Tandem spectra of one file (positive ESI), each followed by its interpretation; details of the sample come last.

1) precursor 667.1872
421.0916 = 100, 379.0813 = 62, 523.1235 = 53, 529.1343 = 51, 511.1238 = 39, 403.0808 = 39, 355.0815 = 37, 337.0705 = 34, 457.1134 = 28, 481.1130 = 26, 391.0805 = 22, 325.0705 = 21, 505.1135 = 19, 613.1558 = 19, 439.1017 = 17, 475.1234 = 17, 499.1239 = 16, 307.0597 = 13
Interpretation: C30H35O17+; most likely C30H34O17 as [M+H]+. No structure assigned. Class: Flavonoids. RT 4.0 min.
Structure candidates for C30H34O17 [M+H]+, most likely first: 7% O=c1c(C2OCC(O)C(O)C2O)c(-c2ccc(O)cc2)oc2c(C3OCC(O)C(O)C3O)c(O)c(C3OCC(O)C(O)C3O)c(O)c12; 3% O=c1cc(-c2ccc(O)cc2)oc2c(C3OCC(O)C(O)C3O)c(O)c(C3OC(CO)C(O)C3OC3OCC(O)C(O)C3O)c(O)c12 (in silico); 90% none of these
Fragment ions: 307.0597 C18H11O5+; 325.0705 C18H13O6+; 337.0705 C19H13O6+; 355.0815 C19H15O7+; 379.0813 C21H15O7+; 439.1017 C23H19O9+; 457.1134 C23H21O10+; 475.1234 C23H23O11+ (C7H12O6 lost); 499.1239 C25H23O11+ (C5H12O6 lost); 505.1135 C27H21O10+ (C3H14O7 lost); 523.1235 C27H23O11+ (C3H12O6 lost); 529.1343 C26H25O12+ (C4H10O5 lost); 613.1558 C30H29O14+ (3 H2O lost)

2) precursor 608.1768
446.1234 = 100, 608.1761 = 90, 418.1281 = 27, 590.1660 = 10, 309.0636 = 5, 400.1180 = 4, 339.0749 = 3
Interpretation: Losses from the precursor: C6H10O5 to 446.1234. Ranked ion formulas (unconfirmed): C31H30NO12+, score 0.79. If right, neutral C31H29NO12, [M+H]+. If C31H30NO12+: fragment formulas: 590.1660 C31H28NO11+, 446.1234 C25H20NO7+, 418.1281 C24H20NO6+. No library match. RT 3.6 min.

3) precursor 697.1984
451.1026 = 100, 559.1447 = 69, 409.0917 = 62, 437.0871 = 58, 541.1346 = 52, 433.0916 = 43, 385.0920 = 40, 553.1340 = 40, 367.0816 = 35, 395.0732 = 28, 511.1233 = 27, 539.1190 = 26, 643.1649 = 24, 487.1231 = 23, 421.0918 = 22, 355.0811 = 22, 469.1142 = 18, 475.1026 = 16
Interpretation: Ion formula probably C31H37O18+. RT 4.1 min.
Structure candidates for C31H36O18 [M+H]+, most likely first: 8% Isomollupentin 7-O-glucoside-2''-O-xyloside, O=c1cc(-c2ccc(O)cc2)oc2cc(OC3OC(CO)C(O)C(O)C3O)c(C3OCC(O)C(O)C3OC3OCC(O)C(O)C3O)c(O)c12; 4% Apigenin 6-C-arabinosyl-8-C-glucoside, O=c1cc(-c2ccc(OC3OC(CO)C(O)C3O)cc2)oc2c(C3OC(CO)C(O)C(O)C3O)c(O)c(C3OC(CO)C(O)C3O)c(O)c12; 3% COc1cc(-c2cc(=O)c3c(O)c(C4OC(CO)C(O)C(O)C4O)c(O)c(C4OC(CO)C(O)C(OC(C)=O)C4O)c3o2)cc(OC)c1O (in silico); 85% none of these
Fragment ions: 355.0811 C19H15O7+; 367.0816 C20H15O7+; 385.0920 C20H17O8+; 409.0917 C22H17O8+; 469.1142 C24H21O10+; 487.1231 C24H23O11+; 553.1340 C28H25O12+ (C3H12O6 lost); 559.1447 C27H27O13+ (C4H10O5 lost); 643.1649 C31H31O15+ (3 H2O lost)

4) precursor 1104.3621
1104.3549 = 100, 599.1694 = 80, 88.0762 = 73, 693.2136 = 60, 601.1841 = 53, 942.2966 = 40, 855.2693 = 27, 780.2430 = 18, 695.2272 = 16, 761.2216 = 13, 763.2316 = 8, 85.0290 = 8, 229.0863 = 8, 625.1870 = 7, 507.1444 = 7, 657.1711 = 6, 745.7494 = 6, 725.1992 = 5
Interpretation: Fragments with one fitting formula: 88.0762 C4H10NO+, 85.0290 C4H5O2+. No confident formula. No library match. RT 3.6 min.

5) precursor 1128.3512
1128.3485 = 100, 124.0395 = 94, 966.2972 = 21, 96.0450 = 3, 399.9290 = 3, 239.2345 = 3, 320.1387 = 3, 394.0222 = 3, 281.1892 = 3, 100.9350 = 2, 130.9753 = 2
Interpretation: Losses from the precursor: C6H10O5 to 966.2972. Fragments with one fitting formula: 124.0395 C6H6NO2+. No confident formula. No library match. RT 3.4 min.

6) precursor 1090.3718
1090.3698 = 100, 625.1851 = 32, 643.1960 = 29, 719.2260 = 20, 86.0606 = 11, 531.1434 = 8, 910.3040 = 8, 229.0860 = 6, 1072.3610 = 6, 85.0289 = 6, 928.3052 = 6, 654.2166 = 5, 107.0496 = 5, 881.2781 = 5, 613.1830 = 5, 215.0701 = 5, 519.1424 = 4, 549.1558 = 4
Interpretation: Losses from the precursor: H2O to 1072.3610, C6H12O6 to 910.3040. Fragments with one fitting formula: 107.0496 C7H7O+, 86.0606 C4H8NO+, 85.0289 C4H5O2+. No confident formula. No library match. RT 3.5 min.

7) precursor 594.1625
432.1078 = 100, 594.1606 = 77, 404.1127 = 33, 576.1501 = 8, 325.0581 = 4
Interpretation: Losses from the precursor: C6H10O5 to 432.1078. Ranked ion formulas (unconfirmed): C30H28NO12+, score 0.77. If C30H28NO12+: assigned ions: 576.1501 C30H26NO11+, 432.1078 C24H18NO7+, 404.1127 C23H18NO6+. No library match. RT 3.3 min.

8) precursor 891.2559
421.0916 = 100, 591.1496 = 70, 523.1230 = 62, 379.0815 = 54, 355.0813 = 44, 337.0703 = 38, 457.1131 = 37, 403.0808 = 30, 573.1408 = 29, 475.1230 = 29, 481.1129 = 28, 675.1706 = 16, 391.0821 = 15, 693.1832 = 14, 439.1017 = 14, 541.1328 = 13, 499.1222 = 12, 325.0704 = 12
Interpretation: Ion formula probably C39H48NaO22+. This ion alone may not settle the call. RT 4.2 min.
Fragment ions: 325.0704 C18H13O6+; 355.0813 C19H15O7+; 379.0815 C21H15O7+; 391.0821 C22H15O7+; 573.1408 C22H30NaO16+; 591.1496 C29H28NaO12+

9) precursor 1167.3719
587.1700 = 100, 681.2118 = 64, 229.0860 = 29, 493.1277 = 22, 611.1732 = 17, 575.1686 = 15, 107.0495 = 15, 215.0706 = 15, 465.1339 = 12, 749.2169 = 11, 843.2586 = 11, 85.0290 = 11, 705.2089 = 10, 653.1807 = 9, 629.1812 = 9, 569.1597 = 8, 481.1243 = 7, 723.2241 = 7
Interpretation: Ion formula C60H63O24+; adduct and structure open. Class: 2-arylbenzofuran flavonoids. RT 3.6 min.
Fragment ions: 85.0290 C4H5O2+; 107.0495 C7H7O+; 215.0706 C13H11O3+; 229.0860 C14H13O3+; 465.1339 C29H21O6+; 493.1277 C30H21O7+; 723.2241 C44H35O10+; 749.2169 C31H41O21+; 843.2586 C37H47O22+

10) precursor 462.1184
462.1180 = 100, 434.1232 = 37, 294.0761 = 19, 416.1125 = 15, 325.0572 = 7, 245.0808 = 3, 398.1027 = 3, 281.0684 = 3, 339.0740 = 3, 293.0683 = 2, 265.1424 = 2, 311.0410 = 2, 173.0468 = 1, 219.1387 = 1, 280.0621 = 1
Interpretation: Ion formula probably C25H20NO8+. RT 4.2 min.
Fragment ions: 245.0808 C14H13O4+; 294.0761 C17H12NO4+ (C8H8O4 lost); 325.0572 C17H11NO6+•; 398.1027 C24H16NO5+ (CH2O2 + H2O lost); 416.1125 C24H18NO6+ (CH2O2 lost); 434.1232 C24H20NO7+ (CO lost); 462.1180 C25H20NO8+ precursor

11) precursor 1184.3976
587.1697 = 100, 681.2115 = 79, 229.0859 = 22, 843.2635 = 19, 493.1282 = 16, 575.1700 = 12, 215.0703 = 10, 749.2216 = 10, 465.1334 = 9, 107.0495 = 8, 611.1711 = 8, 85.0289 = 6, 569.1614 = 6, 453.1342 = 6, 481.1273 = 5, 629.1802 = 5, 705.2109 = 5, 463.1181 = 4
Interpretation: Ion formula C60H66NO24+; adduct and structure open. Class: 2-arylbenzofuran flavonoids. RT 3.7 min.
Fragment ions: 85.0289 C4H5O2+; 107.0495 C7H7O+; 215.0703 C13H11O3+; 229.0859 C14H13O3+; 453.1342 C28H21O6+; 463.1181 C29H19O6+; 465.1334 C29H21O6+; 481.1273 C29H21O7+; 493.1282 C30H21O7+; 749.2216 C42H37O13+; 843.2635 C48H43O14+

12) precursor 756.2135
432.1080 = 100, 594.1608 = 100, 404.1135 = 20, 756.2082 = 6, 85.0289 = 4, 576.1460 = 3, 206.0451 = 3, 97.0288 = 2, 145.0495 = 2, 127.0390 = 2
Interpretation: Ion formula probably C36H38NO17+. RT 3.4 min.
Fragment ions: 85.0289 C4H5O2+; 404.1135 C23H18NO6+; 432.1080 C24H18NO7+; 594.1608 C30H28NO12+ (C6H10O5 lost); 756.2082 C36H38NO17+ precursor

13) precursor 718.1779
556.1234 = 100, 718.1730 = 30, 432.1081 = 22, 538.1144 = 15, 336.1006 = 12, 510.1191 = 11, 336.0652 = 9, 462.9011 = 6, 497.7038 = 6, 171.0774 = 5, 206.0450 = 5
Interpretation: Ion formula probably C36H32NO15+. RT 3.3 min.
Fragment ions: 206.0450 C10H8NO4+; 336.1006 C23H14NO2+; 432.1081 C24H18NO7+; 510.1191 C29H20NO8+; 538.1144 C30H20NO9+ (C6H12O6 lost); 556.1234 C30H22NO10+ (C6H10O5 lost); 718.1730 C36H32NO15+ precursor

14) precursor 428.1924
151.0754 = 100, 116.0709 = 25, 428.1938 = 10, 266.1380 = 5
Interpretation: Ranked ion formulas (unconfirmed): C20H30NO9+, score 0.90. If C20H30NO9+: assigned ions: 266.1380 C14H20NO4+, 151.0754 C9H11O2+. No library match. RT 3.3 min.

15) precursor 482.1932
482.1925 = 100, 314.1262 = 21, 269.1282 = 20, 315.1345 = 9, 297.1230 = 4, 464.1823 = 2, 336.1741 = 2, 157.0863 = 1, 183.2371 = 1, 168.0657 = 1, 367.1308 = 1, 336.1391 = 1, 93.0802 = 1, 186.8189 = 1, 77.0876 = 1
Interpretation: Fragments with one fitting formula: 168.0657 C8H10NO3+, 157.0863 C8H13O3+. Ranked ion formulas (unconfirmed): C25H28N3O7+, score 0.30. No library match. RT 3.5 min.

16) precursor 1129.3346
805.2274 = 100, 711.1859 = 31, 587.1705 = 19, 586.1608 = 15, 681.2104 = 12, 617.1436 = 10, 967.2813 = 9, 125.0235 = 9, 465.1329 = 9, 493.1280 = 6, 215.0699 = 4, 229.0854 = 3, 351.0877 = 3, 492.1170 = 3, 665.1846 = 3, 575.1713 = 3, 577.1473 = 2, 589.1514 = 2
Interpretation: Losses from the precursor: C12H20O10 to 805.2274. Fragments with one fitting formula: 125.0235 C6H5O3+. No confident formula. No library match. RT 3.9 min.

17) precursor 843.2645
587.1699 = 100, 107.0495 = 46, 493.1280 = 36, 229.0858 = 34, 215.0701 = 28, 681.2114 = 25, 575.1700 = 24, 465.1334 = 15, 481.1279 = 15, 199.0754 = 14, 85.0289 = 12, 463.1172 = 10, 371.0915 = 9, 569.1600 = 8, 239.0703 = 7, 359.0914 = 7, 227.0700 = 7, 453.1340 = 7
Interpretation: [M+H]+ of C48H42O14; a weak lead is OCC1OC(Oc2cc(O)c3c(c2)C2C(c4ccc(O)cc4)c4c(O)cc(O)cc4C4c5c(cc(O)cc5C2C3c2ccc(O)cc2)OC4c2ccc(O)cc2)C(O)C(O)C1O or something close to it. Class: 2-arylbenzofuran flavonoids. RT 3.9 min.
Fragment ions: 85.0289 C4H5O2+; 107.0495 C7H7O+; 199.0754 C13H11O2+; 215.0701 C13H11O3+; 227.0700 C14H11O3+; 229.0858 C14H13O3+; 239.0703 C15H11O3+; 359.0914 C22H15O5+; 371.0915 C23H15O5+; 453.1340 C28H21O6+; 463.1172 C29H19O6+; 465.1334 C29H21O6+; 481.1279 C29H21O7+; 493.1280 C30H21O7+; 569.1600 C36H25O7+; 575.1700 C35H27O8+; 587.1699 C36H27O8+; 681.2114 C42H33O9+ (C6H10O5 lost)

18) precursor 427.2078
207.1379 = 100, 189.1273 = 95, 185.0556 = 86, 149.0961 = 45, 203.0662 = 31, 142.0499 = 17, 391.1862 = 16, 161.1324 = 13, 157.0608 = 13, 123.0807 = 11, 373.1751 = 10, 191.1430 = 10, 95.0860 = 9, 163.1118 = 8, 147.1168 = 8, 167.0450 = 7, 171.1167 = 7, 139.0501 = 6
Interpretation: C20H31N2O8+; most likely C20H30N2O8 as [M+H]+. No structure assigned. RT 4.0 min.
Fragment ions: 95.0860 C7H11+; 123.0807 C8H11O+; 139.0501 C6H7N2O2+; 142.0499 C6H8NO3+; 147.1168 C11H15+; 149.0961 C10H13O+; 157.0608 C6H9N2O3+; 161.1324 C12H17+; 163.1118 C11H15O+; 167.0450 C7H7N2O3+; 171.1167 C13H15+; 185.0556 C7H9N2O4+; 189.1273 C13H17O+; 191.1430 C13H19O+; 203.0662 C7H11N2O5+; 207.1379 C13H19O2+; 373.1751 C20H25N2O5+ (3 H2O lost); 391.1862 C20H27N2O6+ (2 H2O lost)

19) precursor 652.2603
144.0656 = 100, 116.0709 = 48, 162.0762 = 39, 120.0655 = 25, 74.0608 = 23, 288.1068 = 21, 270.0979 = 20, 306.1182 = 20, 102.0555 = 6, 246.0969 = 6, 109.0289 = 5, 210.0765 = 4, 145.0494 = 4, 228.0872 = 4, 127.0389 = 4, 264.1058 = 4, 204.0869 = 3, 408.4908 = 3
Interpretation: Ranked ion formulas (unconfirmed): C31H42NO14+, score 0.73. If C31H42NO14+: fragments: 306.1182 C12H20NO8+, 288.1068 C12H18NO7+, 270.0979 C12H16NO6+, 246.0969 C10H16NO6+, 210.0765 C10H12NO4+, 162.0762 C6H12NO4+, 109.0289 C6H5O2+. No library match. RT 4.2 min.

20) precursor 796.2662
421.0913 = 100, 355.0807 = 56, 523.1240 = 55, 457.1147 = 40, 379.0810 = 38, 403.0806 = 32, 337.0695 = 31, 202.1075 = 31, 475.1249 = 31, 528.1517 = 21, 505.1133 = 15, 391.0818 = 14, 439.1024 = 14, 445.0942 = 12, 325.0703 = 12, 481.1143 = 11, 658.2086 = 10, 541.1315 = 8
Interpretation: Ion formula probably C36H46NO19+. RT 4.2 min.
Fragment ions: 202.1075 C9H16NO4+; 325.0703 C18H13O6+; 337.0695 C19H13O6+; 355.0807 C19H15O7+; 379.0810 C21H15O7+; 391.0818 C22H15O7+; 403.0806 C23H15O7+; 421.0913 C23H17O8+; 439.1024 C23H19O9+; 457.1147 C23H21O10+; 475.1249 C23H23O11+; 481.1143 C25H21O10+; 528.1517 C26H26NO11+

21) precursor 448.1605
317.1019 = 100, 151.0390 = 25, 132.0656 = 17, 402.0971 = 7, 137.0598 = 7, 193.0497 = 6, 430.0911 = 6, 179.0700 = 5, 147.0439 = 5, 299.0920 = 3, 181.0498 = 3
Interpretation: Ion formula probably C22H26NO9+. A better scan would help confirm this. RT 3.9 min.
Fragment ions: 132.0656 C5H10NO3+; 137.0598 C8H9O2+; 147.0439 C9H7O2+; 151.0390 C8H7O3+; 179.0700 C10H11O3+; 193.0497 C10H9O4+; 317.1019 C17H17O6+ (C5H9NO3 lost)

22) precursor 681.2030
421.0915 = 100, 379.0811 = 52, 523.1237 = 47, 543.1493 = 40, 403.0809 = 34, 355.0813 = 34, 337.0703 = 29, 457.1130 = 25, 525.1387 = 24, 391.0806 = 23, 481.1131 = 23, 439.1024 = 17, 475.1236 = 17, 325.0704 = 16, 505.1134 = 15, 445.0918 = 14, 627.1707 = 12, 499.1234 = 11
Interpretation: C29H38NaO17+; most likely C29H38O17 as [M+Na]+. No structure assigned. A better scan would help confirm this. RT 4.2 min.
Fragment ions: 325.0704 C18H13O6+; 355.0813 C19H15O7+; 379.0811 C19H16NaO7+; 439.1024 C21H20NaO9+; 457.1130 C21H22NaO10+; 499.1234 C23H24NaO11+ (C6H14O6 lost); 523.1237 C27H23O11+ (C2H15NaO6 lost); 525.1387 C27H25O11+ (C2H13NaO6 lost)

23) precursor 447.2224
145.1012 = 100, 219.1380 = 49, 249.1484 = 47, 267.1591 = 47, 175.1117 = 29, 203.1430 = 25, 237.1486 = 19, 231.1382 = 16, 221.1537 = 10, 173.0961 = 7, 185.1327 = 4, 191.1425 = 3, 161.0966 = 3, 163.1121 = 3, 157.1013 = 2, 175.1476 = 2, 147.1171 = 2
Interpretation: C21H35O10+; most likely C21H34O10 as [M+H]+. No structure assigned. RT 3.8 min.
Fragment ions: 145.1012 C11H13+; 173.0961 C12H13O+; 175.1117 C12H15O+; 203.1430 C14H19O+; 219.1380 C14H19O2+; 221.1537 C14H21O2+; 231.1382 C15H19O2+; 237.1486 C14H21O3+; 249.1484 C15H21O3+ (C6H14O7 lost); 267.1591 C15H23O4+ (C6H12O6 lost)

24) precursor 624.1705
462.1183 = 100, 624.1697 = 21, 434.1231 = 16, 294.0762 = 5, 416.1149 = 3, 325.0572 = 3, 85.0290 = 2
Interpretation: Ion formula probably C29H31NNaO13+. This ion alone may not settle the call. RT 3.4 min.
Fragment ions: 294.0762 C17H12NO4+; 624.1697 C29H31NNaO13+ precursor

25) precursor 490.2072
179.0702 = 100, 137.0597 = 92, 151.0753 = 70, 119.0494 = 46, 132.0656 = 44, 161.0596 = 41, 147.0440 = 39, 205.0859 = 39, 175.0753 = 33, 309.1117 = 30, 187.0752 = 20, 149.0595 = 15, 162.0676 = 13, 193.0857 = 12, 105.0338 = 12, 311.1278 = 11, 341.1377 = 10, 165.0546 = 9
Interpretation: Ranked ion formulas (unconfirmed): C25H32NO9+, score 0.74. If right, neutral C25H28O9, [M+NH4]+. If C25H32NO9+: peaks explained: 341.1377 C20H21O5+, 311.1278 C19H19O4+, 309.1117 C19H17O4+, 205.0859 C12H13O3+, 193.0857 C11H13O3+, 187.0752 C12H11O2+, 179.0702 C10H11O3+, 175.0753 C11H11O2+, 165.0546 C9H9O3+, 161.0596 C10H9O2+, 151.0753 C9H11O2+, 149.0595 C9H9O2+, 147.0440 C9H7O2+, 137.0597 C8H9O2+, 119.0494 C8H7O+, 105.0338 C7H5O+. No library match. RT 4.1 min.

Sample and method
Organism or sample type: Welwitschia mirabilis
MS platform: Orbitrap Fusion
Study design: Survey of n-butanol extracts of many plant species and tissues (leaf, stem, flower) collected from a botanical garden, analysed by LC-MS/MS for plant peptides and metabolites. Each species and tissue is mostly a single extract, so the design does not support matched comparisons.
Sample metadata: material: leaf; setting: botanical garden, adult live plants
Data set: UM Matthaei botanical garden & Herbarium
